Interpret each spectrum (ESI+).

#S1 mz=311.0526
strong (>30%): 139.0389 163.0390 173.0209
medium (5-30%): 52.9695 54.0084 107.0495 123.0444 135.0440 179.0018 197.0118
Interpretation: By mass alone: 139.0389 C7H7O3+, 123.0444 C7H7O2+, 107.0495 C7H7O+. RT = 1.4 min

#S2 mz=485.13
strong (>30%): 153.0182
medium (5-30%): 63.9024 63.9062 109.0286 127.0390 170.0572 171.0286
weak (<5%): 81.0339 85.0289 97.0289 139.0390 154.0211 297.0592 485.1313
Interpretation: By mass alone: 127.0390 C6H7O3+, 109.0286 C6H5O2+. RT = 1.4 min

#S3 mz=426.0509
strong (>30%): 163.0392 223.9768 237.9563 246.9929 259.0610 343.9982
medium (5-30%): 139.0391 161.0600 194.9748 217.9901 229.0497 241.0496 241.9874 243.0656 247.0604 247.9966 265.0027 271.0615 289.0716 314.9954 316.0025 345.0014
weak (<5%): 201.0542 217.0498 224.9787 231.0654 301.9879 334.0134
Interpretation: Probably not a sample metabolite as such: calcium adduct ion, CaC16H19N2O7Cl+. (p = 0.59). RT = 1.3 min

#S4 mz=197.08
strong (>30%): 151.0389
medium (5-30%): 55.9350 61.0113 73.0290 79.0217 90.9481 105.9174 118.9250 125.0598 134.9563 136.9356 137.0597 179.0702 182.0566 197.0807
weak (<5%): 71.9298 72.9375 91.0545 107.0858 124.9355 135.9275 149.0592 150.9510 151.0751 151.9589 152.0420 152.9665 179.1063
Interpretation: By mass alone: 125.0598 C7H9O2+, 73.0290 C3H5O2+. RT = 1.5 min

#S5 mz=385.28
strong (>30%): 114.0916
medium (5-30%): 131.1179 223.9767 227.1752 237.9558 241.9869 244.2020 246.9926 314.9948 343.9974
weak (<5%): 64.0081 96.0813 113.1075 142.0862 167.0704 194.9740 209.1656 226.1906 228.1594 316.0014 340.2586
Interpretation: By mass alone: 131.1179 C6H15N2O+, 114.0916 C6H12NO+. RT = 1.5 min

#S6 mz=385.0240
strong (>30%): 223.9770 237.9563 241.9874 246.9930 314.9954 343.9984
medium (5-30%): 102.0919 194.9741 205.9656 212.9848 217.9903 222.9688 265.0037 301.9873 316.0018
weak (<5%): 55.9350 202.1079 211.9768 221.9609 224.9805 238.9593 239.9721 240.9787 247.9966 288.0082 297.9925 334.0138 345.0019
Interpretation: Probably not a sample metabolite as such: iron adduct ion, FeC17H15NO6+. (p = 0.78). RT = 1.3 min

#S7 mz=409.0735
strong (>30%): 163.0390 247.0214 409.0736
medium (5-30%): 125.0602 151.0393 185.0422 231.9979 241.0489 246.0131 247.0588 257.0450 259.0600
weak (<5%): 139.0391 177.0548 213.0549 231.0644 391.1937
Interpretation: By mass alone: 125.0602 C7H9O2+. RT = 1.4 min

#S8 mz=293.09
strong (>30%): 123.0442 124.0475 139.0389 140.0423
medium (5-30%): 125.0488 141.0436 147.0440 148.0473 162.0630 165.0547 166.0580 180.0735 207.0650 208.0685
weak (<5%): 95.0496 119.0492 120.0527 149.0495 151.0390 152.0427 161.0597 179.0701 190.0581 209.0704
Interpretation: By mass alone: 139.0389 C7H7O3+, 123.0442 C7H7O2+. RT = 1.4 min

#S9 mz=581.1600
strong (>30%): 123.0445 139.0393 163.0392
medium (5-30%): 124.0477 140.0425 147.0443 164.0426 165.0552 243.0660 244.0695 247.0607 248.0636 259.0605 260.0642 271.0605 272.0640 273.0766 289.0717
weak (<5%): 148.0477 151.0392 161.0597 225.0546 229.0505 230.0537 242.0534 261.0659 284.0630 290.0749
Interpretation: By mass alone: 139.0393 C7H7O3+, 123.0445 C7H7O2+. RT = 1.3 min

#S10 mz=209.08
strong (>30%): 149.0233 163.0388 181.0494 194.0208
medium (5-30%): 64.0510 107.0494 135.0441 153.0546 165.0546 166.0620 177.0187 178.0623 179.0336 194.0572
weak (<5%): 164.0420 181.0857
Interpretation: By mass alone: 153.0546 C8H9O3+, 107.0494 C7H7O+. RT = 1.5 min

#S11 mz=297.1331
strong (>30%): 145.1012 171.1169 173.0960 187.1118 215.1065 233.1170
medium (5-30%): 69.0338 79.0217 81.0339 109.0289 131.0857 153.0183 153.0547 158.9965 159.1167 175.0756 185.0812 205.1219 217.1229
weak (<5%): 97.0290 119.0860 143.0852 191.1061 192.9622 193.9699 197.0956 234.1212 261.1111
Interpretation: By mass alone: 159.1167 C12H15+, 153.0547 C8H9O3+, 131.0857 C10H11+, 109.0289 C6H5O2+, 81.0339 C5H5O+, 69.0338 C4H5O+. RT = 1.4 min

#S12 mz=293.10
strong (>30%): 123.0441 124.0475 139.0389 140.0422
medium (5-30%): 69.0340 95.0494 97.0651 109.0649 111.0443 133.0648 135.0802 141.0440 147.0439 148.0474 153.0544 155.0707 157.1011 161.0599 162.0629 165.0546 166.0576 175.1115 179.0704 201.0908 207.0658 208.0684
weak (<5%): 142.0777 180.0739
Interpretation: By mass alone: 157.1011 C12H13+, 155.0707 C8H11O3+, 139.0389 C7H7O3+, 123.0441 C7H7O2+, 111.0443 C6H7O2+, 109.0649 C7H9O+, 97.0651 C6H9O+, 95.0494 C6H7O+, 69.0340 C4H5O+. RT = 1.5 min

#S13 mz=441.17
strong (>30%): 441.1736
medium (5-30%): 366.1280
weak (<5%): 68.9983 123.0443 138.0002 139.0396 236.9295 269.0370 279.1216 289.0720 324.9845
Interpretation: By mass alone: 139.0396 C7H7O3+, 123.0443 C7H7O2+. RT = 1.4 min

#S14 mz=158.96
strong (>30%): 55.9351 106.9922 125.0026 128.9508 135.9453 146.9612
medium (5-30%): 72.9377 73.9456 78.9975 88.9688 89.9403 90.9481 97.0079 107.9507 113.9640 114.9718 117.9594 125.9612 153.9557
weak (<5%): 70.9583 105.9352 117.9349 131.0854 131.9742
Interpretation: Likely inorganic or metal-containing ion. (p = 0.80). RT = 1.5 min

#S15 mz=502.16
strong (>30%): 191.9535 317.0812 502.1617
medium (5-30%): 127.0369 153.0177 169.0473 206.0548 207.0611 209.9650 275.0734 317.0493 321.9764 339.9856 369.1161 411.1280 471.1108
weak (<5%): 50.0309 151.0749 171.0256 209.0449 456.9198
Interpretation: Best ion formula, uncertain: C20H30NaO13+. The selected precursor is its M+1 isotope peak. (p = 0.57). RT = 1.5 min

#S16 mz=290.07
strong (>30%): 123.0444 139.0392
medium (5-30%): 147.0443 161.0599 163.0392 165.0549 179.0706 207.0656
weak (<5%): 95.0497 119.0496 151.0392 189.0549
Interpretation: By mass alone: 139.0392 C7H7O3+, 123.0444 C7H7O2+. RT = 1.3 min

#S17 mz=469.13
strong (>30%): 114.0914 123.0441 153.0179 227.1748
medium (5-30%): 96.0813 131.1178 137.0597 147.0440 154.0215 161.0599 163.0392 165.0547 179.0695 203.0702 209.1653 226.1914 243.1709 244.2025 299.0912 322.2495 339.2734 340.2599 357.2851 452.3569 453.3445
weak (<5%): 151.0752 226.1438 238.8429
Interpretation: By mass alone: 131.1178 C6H15N2O+, 123.0441 C7H7O2+, 114.0914 C6H12NO+, 96.0813 C6H10N+. RT = 1.5 min

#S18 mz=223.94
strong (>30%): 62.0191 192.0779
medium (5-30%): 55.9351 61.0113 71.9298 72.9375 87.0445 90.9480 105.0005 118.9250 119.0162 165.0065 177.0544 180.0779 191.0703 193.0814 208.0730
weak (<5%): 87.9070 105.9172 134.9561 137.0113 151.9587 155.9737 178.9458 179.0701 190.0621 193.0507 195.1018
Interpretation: Likely inorganic or metal-containing ion. This scan alone may not settle the call. (p = 0.78). RT = 1.3 min

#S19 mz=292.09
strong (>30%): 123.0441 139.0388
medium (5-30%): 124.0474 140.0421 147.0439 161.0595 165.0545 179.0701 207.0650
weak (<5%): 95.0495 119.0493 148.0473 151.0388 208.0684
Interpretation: Likely epicatechin, Oc1cc(O)c2c(c1)OC(c1ccc(O)c(O)c1)C(O)C2 (C15H14O6, [M+H]+). Likely class: Flavonoids. The selected precursor is its M+1 isotope peak. (p = 0.77). RT = 1.3 min

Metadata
Source: Euphorbiaceae
Instrument: Q-Exactive Plus
Preparation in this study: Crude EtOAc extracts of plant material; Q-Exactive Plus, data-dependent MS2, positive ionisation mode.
Method: Q-Exactive Plus, ddMS2, positive mode
Material: plant crude extract
Extract: ethyl acetate
Setting: New Caledonia
Dataset: New Caledonian Euphorbiaceae part1
Repository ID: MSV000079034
